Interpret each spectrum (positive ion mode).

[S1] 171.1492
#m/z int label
100.1121 1.000 C6H14N+ (loss of C3H5NO)
89.0710 0.934 C3H9N2O+ (loss of C6H10)
171.1493 0.932 C9H19N2O+ (precursor)
72.0447 0.476 C3H6NO+ (loss of C6H13N)
142.1466 0.395
148.9770 0.196
130.0608 0.164
88.9527 0.143
83.0857 0.129 C6H11+ (loss of C3H8N2O)
130.9666 0.096
Likely formula C9H18N2O ([M+H]+, ion C9H19N2O+). RT = 4.0 min.
Candidates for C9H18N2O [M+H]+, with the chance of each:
  3-Cyclohexyl-1,1-dimethylurea, CN(C)C(=O)NC1CCCCC1, p=0.32
  1-Cyclohexyl-3-ethylurea, CCNC(=O)NC1CCCCC1, p=0.04
  other, p=0.64

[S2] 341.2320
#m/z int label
74.0967 1.000
181.1228 0.510 C11H17O2+
95.0855 0.451 C7H11+
81.0702 0.330 C6H9+
93.0700 0.286 C7H9+
121.1012 0.233 C9H13+
107.0858 0.232 C8H11+
123.0806 0.141 C8H11O+
291.1956 0.136 C18H27O3+ (loss of CH6O2)
109.1015 0.132 C8H13+
Tentative composition C19H33O5+. RT = 4.0 min

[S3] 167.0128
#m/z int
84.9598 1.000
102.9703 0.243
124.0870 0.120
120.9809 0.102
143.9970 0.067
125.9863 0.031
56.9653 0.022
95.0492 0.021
Reads as calcium adduct ion (CaC5H7N2O2+). RT = 3.9 min

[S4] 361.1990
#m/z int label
361.1987 1.000 C19H30NaO5+ (precursor)
275.1615 0.253 C15H24NaO3+ (loss of C4H6O2)
237.1097 0.143 C11H18NaO4+
321.2035 0.071
95.0856 0.063 C7H11+
121.1013 0.031 C9H13+
109.1013 0.027 C8H13+
315.1941 0.025 C18H28NaO3+ (loss of CH2O2)
297.1846 0.024 C18H26NaO2+ (loss of CH2O2 + H2O)
81.0701 0.023 C6H9+
Tentative composition C19H30NaO5+. Another ion of the same compound would help confirm this. RT = 4.0 min

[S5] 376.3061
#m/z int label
149.0600 1.000 C9H9O2+
109.1014 0.152 C8H13+
71.0496 0.096 C4H7O+
150.0634 0.089
173.1177 0.088 C9H17O3+
105.0336 0.088 C7H5O+
95.0854 0.080 C7H11+
149.0974 0.074
67.0547 0.054 C5H7+
81.0702 0.053 C6H9+
Likely formula C20H38O5 ([M+NH4]+, ion C20H42NO5+). This scan alone may not settle the call. RT = 4.0 min

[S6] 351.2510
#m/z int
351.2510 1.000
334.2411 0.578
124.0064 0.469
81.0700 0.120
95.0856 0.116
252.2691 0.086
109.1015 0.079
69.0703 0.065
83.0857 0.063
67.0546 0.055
Tentative composition C21H35O4+. This scan alone may not settle the call. RT = 3.9 min

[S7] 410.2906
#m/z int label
156.1387 1.000 C9H18NO+
100.0759 0.794 C5H10NO+
56.0500 0.608 C3H6N+
410.2916 0.401 C23H40NO5+ (precursor)
81.0700 0.336 C6H9+
72.0811 0.243 C4H10N+
138.1278 0.192 C9H16N+
142.1231 0.176 C8H16NO+
270.1708 0.134 C14H24NO4+
310.2008 0.131 C17H28NO4+
Ion formula C23H40NO5+; adduct and structure open. This scan alone may not settle the call. RT = 4.0 min

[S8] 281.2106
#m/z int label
249.1851 1.000 C16H25O2+ (loss of CH4O)
125.0962 0.931 C8H13O+
123.0805 0.586 C8H11O+
133.0648 0.565 C9H9O+
81.0701 0.396 C6H9+
95.0856 0.388 C7H11+
137.0963 0.299 C9H13O+
57.0704 0.296 C4H9+
107.0856 0.279 C8H11+
281.2115 0.277 C17H29O3+ (precursor)
Tentatively the lipid FA 16:3;O methyl ester (C17H28O3, [M+H]+). RT = 4.0 min

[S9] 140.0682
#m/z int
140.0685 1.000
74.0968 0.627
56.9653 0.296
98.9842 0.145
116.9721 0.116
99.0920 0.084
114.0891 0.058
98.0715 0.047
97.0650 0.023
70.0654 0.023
No formula scored well. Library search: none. RT = 4.0 min

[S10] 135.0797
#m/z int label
107.0856 1.000 C8H11+ (loss of CO)
135.0806 0.110 C9H11O+ (precursor)
105.0699 0.101 C8H9+ (loss of CH2O)
91.0542 0.099 C7H7+ (loss of C2H4O)
109.0648 0.079 C7H9O+ (loss of C2H2)
108.0888 0.053
79.0544 0.036
119.0602 0.026
Likely formula C9H10O ([M+H]+, ion C9H11O+). RT = 3.9 min.
Candidates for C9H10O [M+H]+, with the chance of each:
  3,4-Dimethylbenzaldehyde, Cc1ccc(C=O)cc1C, p=0.15
  2,4-Dimethylbenzaldehyde, Cc1ccc(C=O)c(C)c1, p=0.07
  3,5-Dimethylbenzaldehyde, Cc1cc(C)cc(C=O)c1, p=0.04
  other, p=0.74

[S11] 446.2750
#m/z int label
119.0857 1.000 C9H11+
135.0806 0.339 C9H11O+
133.0654 0.182 C9H9O+
88.0762 0.143 C4H10NO+
107.0854 0.095 C8H11+
95.0857 0.085 C7H11+
87.0553 0.080
401.2179 0.061 C20H33O8+ (loss of C2H7N)
123.1166 0.058 C9H15+
201.1117 0.055 C10H17O4+
Tentative composition C22H40NO8+. Another ion of the same compound would help confirm this. RT = 3.9 min

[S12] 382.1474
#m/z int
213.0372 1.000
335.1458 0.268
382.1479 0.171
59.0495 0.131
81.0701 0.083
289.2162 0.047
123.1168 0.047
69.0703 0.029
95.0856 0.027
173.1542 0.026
Small ions: 81.0701 C6H9+, 59.0495 C3H7O+. Formula candidates: C16H25NNaO8+, score 0.14. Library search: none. RT = 3.9 min

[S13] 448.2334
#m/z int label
119.0856 1.000 C9H11+
133.0648 0.897 C9H9O+
120.0890 0.629
69.0338 0.524 C4H5O+
135.0805 0.340 C9H11O+
155.0701 0.201 C8H11O3+
136.0839 0.188
279.1218 0.092 C15H19O5+
297.1329 0.088 C15H21O6+
107.0856 0.087 C8H11+
Likely formula C24H30O7 ([M+NH4]+, ion C24H34NO7+). RT = 3.8 min

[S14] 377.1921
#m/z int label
84.0445 1.000
123.1169 0.918 C9H15+
125.0961 0.628 C8H13O+
56.0500 0.441
122.1091 0.431
170.1177 0.380
86.0602 0.364
115.0391 0.364 C5H7O3+
55.0548 0.310 C4H7+
83.0493 0.278 C5H7O+
Tentative composition C19H30NaO6+. This scan alone may not settle the call. RT = 3.9 min

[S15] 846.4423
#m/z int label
119.0856 1.000 C9H11+
135.0804 0.292 C9H11O+
415.2119 0.160 C24H31O6+
281.1380 0.054 C15H21O5+
107.0855 0.040 C8H11+
120.0889 0.038
69.0338 0.035
129.0546 0.029
147.0654 0.023
Tentative composition C48H64NO12+. Another ion of the same compound would help confirm this. RT = 3.9 min

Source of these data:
Source given for the study: environmental samples
MS platform: Q Exactive
Preparation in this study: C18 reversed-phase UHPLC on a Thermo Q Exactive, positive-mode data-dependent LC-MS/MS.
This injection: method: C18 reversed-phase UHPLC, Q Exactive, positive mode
Project: EMP 500 Metabolomics
